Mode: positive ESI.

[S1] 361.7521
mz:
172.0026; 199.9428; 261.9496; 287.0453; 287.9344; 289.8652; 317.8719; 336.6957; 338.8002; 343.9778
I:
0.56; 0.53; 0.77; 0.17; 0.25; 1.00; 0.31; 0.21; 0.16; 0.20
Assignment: Reads as inorganic or metal-containing ion. (p = 0.65). tR 1130 s.

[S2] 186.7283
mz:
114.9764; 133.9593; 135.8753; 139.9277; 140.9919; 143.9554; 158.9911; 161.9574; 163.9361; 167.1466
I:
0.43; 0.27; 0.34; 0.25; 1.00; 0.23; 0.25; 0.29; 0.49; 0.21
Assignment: Reads as inorganic or metal-containing ion. (p = 0.65). tR 1165 s.

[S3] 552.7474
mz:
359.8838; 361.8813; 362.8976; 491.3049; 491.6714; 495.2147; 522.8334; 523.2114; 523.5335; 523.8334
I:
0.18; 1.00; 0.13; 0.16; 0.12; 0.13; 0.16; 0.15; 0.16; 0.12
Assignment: Reads as inorganic or metal-containing ion. (p = 0.65). tR 1138 s.

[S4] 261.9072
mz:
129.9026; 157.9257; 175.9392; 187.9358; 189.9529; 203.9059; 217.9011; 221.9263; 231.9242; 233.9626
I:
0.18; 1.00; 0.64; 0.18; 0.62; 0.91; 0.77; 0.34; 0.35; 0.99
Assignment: Reads as inorganic or metal-containing ion. (p = 0.65). tR 218 s.

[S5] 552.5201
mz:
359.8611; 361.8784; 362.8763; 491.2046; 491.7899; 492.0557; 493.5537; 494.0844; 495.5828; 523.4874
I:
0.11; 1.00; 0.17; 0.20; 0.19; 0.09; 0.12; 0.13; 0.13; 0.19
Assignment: Reads as inorganic or metal-containing ion. (p = 0.65). tR 1099 s.

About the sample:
Source: Fungi
Mass spectrometer: amaZon X
Preparation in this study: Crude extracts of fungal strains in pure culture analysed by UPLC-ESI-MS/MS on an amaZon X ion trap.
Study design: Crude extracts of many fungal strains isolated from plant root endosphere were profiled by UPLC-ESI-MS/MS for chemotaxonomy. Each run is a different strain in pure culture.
Setting: root endosphere isolate
Material: crude extract of pure fungal culture
Method: UPLC-ESI-MS/MS, amaZon X
Dataset: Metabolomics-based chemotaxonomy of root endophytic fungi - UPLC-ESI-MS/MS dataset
